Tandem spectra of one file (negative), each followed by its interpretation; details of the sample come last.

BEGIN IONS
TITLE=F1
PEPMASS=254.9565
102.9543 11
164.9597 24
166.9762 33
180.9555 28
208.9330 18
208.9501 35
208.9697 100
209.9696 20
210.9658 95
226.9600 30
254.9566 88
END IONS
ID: Reads as inorganic or metal-containing ion. Estimated probability 0.80. Eluted at 18.3 min. Collision energy 30.

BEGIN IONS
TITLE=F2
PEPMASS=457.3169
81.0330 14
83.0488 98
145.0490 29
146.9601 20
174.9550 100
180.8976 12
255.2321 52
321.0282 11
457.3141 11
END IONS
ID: Best ion formula, uncertain: C25H45O7-. Much of the strong signal is not assigned to this ion. Eluted at 19.0 min. Collision energy 30.

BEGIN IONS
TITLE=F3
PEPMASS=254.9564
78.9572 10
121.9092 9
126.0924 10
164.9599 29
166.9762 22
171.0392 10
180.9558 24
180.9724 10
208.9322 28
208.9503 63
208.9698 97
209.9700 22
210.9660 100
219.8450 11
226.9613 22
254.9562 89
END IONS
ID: Reads as inorganic or metal-containing ion. Estimated probability 0.80. Eluted at 15.2 min. Collision energy 30.

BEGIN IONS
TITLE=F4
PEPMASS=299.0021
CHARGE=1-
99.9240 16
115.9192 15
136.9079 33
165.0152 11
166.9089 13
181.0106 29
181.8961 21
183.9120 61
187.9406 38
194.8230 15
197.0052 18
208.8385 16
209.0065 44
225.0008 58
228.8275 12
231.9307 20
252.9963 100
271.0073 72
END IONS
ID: Neutral losses: CO to 271.0073, CH2O2 to 252.9963. No formula scored well. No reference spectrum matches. Eluted at 26.4 min. Collision energy 30.

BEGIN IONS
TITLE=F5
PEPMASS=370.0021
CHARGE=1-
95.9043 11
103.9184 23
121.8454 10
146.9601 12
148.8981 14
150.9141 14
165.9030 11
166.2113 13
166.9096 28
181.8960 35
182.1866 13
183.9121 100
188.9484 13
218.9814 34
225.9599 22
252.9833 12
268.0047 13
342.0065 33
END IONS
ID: Reads as inorganic or metal-containing ion. Estimated probability 0.80. Eluted at 24.2 min. Collision energy 30.

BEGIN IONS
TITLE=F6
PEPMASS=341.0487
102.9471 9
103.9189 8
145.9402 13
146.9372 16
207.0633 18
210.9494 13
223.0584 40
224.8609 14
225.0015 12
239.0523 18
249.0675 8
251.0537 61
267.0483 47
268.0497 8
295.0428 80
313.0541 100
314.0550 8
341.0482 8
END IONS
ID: Neutral losses: CO to 313.0541, C2H2O3 to 267.0483. Candidate ion formulas, none certain: C10H17N2O7S2- 0.52. Under C10H17N2O7S2-: peaks explained: 313.0541 C9H17N2O6S2-, 295.0428 C9H15N2O5S2-, 267.0483 C8H15N2O4S2-, 251.0537 C8H15N2O3S2-, 225.0015 C5H9N2O4S2-, 210.9494 C3H3N2O5S2-. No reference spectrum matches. Eluted at 16.4 min. Collision energy 30.

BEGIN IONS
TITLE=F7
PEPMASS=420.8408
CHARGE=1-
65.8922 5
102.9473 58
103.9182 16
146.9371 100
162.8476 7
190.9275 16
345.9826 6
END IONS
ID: Reads as inorganic or metal-containing ion. Estimated probability 0.80. Eluted at 23.6 min. Collision energy 30.

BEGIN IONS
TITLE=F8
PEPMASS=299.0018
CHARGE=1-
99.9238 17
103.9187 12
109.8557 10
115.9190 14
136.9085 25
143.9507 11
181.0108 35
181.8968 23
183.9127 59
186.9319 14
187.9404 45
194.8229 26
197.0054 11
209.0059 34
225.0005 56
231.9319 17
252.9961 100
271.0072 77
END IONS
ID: Neutral losses: CO to 271.0072, CH2O2 to 252.9961. No formula scored well. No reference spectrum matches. Eluted at 25.1 min. Collision energy 30.

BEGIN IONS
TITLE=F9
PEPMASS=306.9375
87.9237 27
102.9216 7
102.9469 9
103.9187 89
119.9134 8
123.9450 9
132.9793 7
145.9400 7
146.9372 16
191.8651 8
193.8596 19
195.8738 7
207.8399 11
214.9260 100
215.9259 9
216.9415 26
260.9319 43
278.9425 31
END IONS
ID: Reads as inorganic or metal-containing ion. Estimated probability 0.80. Eluted at 15.7 min. Collision energy 30.

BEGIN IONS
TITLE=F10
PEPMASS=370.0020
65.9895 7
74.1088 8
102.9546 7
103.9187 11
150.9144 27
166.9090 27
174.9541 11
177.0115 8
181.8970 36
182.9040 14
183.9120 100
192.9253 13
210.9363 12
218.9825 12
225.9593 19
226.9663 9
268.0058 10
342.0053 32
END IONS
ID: Reads as inorganic or metal-containing ion. Estimated probability 0.80. Eluted at 25.9 min. Collision energy 30.

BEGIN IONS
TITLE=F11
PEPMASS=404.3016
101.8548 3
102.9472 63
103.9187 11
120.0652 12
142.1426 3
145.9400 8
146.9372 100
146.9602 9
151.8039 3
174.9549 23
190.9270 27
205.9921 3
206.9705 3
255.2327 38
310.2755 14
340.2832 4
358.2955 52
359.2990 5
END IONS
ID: Best ion formula, uncertain: C21H42NO6-. Much of the strong signal is not assigned to this ion. Eluted at 15.6 min. Collision energy 30.

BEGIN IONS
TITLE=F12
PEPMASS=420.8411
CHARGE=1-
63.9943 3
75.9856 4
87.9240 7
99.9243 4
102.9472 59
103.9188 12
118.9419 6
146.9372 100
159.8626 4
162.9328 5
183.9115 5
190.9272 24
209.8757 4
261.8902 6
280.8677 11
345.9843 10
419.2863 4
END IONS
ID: Reads as inorganic or metal-containing ion. Estimated probability 0.80. Eluted at 26.0 min. Collision energy 30.

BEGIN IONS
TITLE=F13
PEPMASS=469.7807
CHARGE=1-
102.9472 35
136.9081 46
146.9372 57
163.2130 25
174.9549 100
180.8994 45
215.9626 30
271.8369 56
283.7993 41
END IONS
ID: Reads as inorganic or metal-containing ion. Estimated probability 0.65. Eluted at 24.2 min. Collision energy 30.

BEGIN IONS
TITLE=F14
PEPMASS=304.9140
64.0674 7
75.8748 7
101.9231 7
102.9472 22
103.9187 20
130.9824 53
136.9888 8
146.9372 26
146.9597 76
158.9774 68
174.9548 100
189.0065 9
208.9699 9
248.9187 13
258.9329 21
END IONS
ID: Reads as inorganic or metal-containing ion. Estimated probability 0.80. Eluted at 23.1 min. Collision energy 30.

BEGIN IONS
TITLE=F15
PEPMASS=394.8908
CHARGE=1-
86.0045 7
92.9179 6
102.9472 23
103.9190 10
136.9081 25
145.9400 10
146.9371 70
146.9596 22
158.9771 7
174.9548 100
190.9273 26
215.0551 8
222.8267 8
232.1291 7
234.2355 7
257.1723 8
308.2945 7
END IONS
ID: Reads as inorganic or metal-containing ion. Estimated probability 0.80. Eluted at 27.2 min. Collision energy 30.

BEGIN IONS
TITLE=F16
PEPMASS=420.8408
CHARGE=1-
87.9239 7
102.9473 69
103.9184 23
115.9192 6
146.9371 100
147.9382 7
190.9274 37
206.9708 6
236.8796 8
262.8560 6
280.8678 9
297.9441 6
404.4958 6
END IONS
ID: Reads as inorganic or metal-containing ion. Estimated probability 0.80. Eluted at 18.2 min. Collision energy 30.

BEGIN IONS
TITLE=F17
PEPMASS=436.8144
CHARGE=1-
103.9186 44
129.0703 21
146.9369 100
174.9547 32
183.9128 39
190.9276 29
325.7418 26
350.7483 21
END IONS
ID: Reads as inorganic or metal-containing ion. Estimated probability 0.65. Eluted at 18.2 min. Collision energy 30.

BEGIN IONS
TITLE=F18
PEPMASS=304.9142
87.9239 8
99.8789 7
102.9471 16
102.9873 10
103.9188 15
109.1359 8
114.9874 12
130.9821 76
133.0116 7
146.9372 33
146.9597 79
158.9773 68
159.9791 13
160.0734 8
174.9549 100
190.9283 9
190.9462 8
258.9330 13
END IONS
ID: Reads as inorganic or metal-containing ion. Estimated probability 0.80. Eluted at 25.6 min. Collision energy 30.

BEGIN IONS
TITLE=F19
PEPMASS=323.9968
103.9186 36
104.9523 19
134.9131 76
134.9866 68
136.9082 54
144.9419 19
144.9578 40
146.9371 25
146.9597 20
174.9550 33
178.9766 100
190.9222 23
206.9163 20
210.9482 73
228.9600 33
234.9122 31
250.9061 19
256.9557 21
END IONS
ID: Reads as inorganic or metal-containing ion. Estimated probability 0.80. The spectrum may be mixed. Eluted at 24.2 min. Collision energy 30.

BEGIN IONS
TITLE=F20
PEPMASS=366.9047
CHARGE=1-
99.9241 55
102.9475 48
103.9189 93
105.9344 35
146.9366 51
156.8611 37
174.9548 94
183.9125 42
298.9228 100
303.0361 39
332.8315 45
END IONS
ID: Reads as inorganic or metal-containing ion. Estimated probability 0.65. Eluted at 18.2 min. Collision energy 30.

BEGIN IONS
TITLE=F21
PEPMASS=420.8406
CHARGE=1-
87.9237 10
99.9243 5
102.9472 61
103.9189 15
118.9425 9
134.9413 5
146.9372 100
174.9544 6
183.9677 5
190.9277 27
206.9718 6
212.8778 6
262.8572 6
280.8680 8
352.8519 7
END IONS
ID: Reads as inorganic or metal-containing ion. Estimated probability 0.80. Eluted at 16.1 min. Collision energy 30.

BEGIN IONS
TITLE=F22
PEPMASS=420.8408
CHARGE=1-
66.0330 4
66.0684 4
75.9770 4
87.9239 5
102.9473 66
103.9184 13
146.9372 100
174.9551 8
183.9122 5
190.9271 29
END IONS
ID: Reads as inorganic or metal-containing ion. Estimated probability 0.80. Eluted at 24.2 min. Collision energy 30.

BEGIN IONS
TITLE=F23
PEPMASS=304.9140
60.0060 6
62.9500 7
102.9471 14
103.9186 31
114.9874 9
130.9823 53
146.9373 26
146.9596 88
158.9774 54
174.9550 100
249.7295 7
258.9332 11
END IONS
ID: Reads as inorganic or metal-containing ion. Estimated probability 0.80. Eluted at 22.3 min. Collision energy 30.

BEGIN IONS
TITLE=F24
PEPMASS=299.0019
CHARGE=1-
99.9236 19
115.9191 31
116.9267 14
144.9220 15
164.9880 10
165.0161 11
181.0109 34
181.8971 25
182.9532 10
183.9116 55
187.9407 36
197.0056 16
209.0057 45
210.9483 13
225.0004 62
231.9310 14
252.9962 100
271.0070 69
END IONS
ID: Neutral losses: CO to 271.0070, CH2O2 to 252.9962. No formula scored well. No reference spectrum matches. Eluted at 19.9 min. Collision energy 30.

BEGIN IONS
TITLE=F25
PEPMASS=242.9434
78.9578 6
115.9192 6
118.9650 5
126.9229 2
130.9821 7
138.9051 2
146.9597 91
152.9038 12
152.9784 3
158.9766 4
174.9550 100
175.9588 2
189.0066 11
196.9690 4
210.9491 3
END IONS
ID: Reads as inorganic or metal-containing ion. This scan alone may not settle the call. Estimated probability 0.78. Eluted at 22.7 min. Collision energy 30.

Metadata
Study organism: Reticulitermes speratus
Mass spectrometer: Q Exactive
Sample: tissue: Primary king midgut content; isolate: PKMC_MT548; sex: male; organism: Reticulitermes speratus
